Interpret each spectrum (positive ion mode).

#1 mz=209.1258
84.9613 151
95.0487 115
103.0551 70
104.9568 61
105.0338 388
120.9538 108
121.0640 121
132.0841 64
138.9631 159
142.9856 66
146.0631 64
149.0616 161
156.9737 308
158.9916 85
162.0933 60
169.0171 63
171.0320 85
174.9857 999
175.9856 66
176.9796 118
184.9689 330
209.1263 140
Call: The ion is C9H18N2NaO2+. This ion alone may not settle the call. Much of the strong signal is not assigned to this ion. Observed at 0.6 min.

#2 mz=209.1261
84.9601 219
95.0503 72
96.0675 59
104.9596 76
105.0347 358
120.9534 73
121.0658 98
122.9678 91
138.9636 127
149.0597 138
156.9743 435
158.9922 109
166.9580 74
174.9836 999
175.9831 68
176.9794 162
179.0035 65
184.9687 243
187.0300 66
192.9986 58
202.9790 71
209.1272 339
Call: Ion formula probably C11H17N2O2+. A better scan would help confirm this. Much of the strong signal is not assigned to this ion. Observed at 0.6 min.

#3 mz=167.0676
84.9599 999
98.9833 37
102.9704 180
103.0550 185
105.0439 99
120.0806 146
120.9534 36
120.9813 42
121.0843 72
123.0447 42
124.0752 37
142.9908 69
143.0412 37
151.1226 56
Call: Likely inorganic or metal-containing ion. A better scan would help confirm this. Observed at 0.6 min.

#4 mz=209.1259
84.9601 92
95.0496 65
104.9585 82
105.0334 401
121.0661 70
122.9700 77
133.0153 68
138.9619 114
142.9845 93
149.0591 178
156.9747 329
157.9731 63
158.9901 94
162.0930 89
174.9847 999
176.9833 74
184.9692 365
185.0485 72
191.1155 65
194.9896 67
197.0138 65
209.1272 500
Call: The ion is C9H18N2NaO2+. This ion alone may not settle the call. Much of the strong signal is not assigned to this ion. Observed at 0.6 min.

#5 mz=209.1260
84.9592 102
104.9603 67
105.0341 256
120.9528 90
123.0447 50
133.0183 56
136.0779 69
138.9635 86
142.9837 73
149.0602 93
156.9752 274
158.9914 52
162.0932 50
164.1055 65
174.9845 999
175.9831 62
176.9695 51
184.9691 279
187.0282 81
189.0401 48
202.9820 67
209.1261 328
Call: Ion formula probably C11H17N2O2+. A better scan would help confirm this. Much of the strong signal is not assigned to this ion. Observed at 0.7 min.

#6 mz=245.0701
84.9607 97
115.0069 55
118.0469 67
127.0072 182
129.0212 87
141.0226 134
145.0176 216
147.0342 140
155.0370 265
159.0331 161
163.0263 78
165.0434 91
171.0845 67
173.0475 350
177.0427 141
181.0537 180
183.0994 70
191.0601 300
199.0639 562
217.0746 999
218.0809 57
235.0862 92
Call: Losses from the precursor: CO to 217.0746, CH2O2 to 199.0639, CH2O2 + H2O to 181.0537. Candidate ion formulas, none certain: C8H13N4O3S+ (93% of fragment height). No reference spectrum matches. Observed at 0.9 min.

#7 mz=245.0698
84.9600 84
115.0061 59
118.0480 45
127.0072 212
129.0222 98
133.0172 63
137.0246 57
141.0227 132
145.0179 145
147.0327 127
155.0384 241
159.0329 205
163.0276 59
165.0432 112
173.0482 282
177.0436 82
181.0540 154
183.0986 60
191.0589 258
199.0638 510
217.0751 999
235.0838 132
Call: Losses from the precursor: CO to 217.0751, CH2O2 to 199.0638, CH2O2 + H2O to 181.0540. Candidate ion formulas, none certain: C8H13N4O3S+ (92% of fragment height); C13H10FN2O2+ (89% of fragment height). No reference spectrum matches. Observed at 0.9 min.

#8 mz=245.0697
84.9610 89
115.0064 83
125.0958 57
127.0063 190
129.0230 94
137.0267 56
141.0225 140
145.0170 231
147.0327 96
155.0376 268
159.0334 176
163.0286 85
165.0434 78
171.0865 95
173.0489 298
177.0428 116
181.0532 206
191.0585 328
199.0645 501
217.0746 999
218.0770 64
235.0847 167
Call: Likely metal adduct ion. A better scan would help confirm this. Observed at 1.0 min.

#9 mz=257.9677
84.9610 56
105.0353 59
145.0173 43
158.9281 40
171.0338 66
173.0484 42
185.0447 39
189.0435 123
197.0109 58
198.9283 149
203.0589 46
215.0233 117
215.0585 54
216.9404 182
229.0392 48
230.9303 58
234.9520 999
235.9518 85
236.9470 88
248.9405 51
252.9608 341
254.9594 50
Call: Likely inorganic or metal-containing ion. Observed at 1.2 min.

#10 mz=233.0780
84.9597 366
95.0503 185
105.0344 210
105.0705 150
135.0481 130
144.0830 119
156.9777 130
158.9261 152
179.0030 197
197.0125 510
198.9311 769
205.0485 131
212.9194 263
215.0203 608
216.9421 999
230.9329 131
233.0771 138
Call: Likely inorganic or metal-containing ion. A better scan would help confirm this. Observed at 1.2 min.

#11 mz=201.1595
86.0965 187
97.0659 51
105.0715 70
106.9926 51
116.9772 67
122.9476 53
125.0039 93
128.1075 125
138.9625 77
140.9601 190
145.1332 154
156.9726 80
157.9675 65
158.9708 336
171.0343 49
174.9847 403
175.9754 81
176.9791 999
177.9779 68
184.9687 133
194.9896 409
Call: The ion is C10H21N2O2+. A better scan would help confirm this. Much of the strong signal is not assigned to this ion. Observed at 1.3 min.

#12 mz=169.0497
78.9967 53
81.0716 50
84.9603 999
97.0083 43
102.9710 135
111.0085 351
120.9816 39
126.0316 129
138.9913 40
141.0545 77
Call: The ion is C8H9O4+. Much of the strong signal is not assigned to this ion. Observed at 1.4 min.

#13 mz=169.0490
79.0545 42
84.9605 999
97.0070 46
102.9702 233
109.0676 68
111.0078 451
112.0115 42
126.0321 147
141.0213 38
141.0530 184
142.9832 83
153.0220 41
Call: The ion is C8H9O4+. Much of the strong signal is not assigned to this ion. Observed at 1.5 min.

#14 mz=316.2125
95.0490 23
105.0334 441 C7H5O+
106.0369 29
115.0370 29
116.1064 22
139.0384 47 C7H7O3+ (C9H23NO2 lost)
149.0598 999 C9H9O2+ (C7H21NO3 lost)
150.0634 128
151.0651 21
159.0651 108 C7H11O4+ (C9H19NO lost)
176.0918 45 C7H14NO4+ (C9H16O lost)
216.1220 237 C10H18NO4+ (C6H12O lost)
217.1244 41
316.2138 65 precursor
Call: Ion formula probably C16H30NO5+. A better scan would help confirm this. Observed at 1.5 min.
Possible structures for C16H29NO5 [M+H]+ (probability): COC(=O)CCC(=O)OCCN1C(C)(C)CC(O)CC1(C)C, p=0.23; something else, p=0.77

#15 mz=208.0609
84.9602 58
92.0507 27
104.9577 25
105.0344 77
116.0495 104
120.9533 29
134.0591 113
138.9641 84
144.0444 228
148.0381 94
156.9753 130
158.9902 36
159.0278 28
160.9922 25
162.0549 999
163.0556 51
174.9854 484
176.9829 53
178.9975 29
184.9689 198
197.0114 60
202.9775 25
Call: Likely calcium adduct ion: CaC7H15NO2Na+. Observed at 1.6 min.

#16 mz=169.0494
68.9985 177 C3HO2+ (C5H8O2 lost)
78.9981 23
81.0332 56 C5H5O+ (C3H4O3 lost)
83.0485 26
84.9604 557
85.0284 25
88.9524 32
96.0225 36
98.0366 61
102.9702 124
109.0268 48 C6H5O2+ (C2H4O2 lost)
110.9766 33
111.0081 999 C5H3O3+ (C3H6O lost)
111.0458 43 C6H7O2+ (C2H2O2 lost)
112.0117 74
120.9817 52
124.0157 108
126.0307 285
127.0340 25
134.9421 29
141.0543 393 C7H9O3+ (CO lost)
142.0586 23
Call: Tentatively 2,6-Dimethoxyquinone, COC1=CC(=O)C=C(OC)C1=O (C8H8O4, [M+H]+). Class: Organooxygen compounds. Observed at 1.6 min.
Possible structures for C8H8O4 [M+H]+ (probability): 2,6-Dimethoxyquinone, COC1=CC(=O)C=C(OC)C1=O, p=0.59; 2,5-Dimethoxy-1,4-benzoquinone, COC1=CC(=O)C(OC)=CC1=O, p=0.14; 4,5-dimethoxycyclohexa-3,5-diene-1,2-dione, COC1=CC(=O)C(=O)C=C1OC, p=0.05; 3,5-dimethoxycyclohexa-3,5-diene-1,2-dione, COC1=CC(=O)C(=O)C(OC)=C1, p=0.04; something else, p=0.18

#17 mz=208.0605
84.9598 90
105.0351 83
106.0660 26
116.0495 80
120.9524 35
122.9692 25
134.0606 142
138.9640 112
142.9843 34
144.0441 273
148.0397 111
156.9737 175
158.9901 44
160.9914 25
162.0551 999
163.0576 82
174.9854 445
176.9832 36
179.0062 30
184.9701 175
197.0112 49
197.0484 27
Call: Likely calcium adduct ion: CaC7H15NO2Na+. Observed at 1.6 min.

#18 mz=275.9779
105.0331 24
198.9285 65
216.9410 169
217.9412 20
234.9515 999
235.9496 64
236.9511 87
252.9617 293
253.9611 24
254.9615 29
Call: Likely inorganic or metal-containing ion. Observed at 1.7 min.

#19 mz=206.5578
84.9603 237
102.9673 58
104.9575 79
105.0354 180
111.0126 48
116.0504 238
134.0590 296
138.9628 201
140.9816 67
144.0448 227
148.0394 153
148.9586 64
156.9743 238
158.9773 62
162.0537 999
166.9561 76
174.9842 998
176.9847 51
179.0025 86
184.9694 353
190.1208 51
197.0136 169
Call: Likely inorganic or metal-containing ion. A better scan would help confirm this. Observed at 1.7 min.

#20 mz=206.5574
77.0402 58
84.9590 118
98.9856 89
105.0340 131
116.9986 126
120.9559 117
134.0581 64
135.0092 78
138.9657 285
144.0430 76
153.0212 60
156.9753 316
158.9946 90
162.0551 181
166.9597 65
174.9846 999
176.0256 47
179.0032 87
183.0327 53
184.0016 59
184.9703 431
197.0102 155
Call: Likely inorganic or metal-containing ion. Observed at 1.8 min.

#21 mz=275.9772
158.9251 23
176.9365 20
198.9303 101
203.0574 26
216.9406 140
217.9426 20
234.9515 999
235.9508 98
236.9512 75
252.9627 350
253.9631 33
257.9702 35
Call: Likely inorganic or metal-containing ion. Observed at 2.0 min.

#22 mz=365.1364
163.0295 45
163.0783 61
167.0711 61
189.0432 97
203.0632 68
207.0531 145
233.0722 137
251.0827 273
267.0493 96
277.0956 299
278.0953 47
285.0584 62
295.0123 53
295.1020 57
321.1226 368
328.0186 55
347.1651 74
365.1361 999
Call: Likely metal adduct ion. Observed at 2.0 min.

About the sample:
Organism: Homo sapiens
Acquired on: impact
Preparation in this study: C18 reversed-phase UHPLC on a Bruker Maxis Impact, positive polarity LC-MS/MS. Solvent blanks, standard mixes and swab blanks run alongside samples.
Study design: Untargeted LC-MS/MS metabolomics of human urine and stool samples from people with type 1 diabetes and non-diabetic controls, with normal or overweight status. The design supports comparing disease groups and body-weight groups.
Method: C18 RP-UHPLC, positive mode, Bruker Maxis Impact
Material: Stool
Project: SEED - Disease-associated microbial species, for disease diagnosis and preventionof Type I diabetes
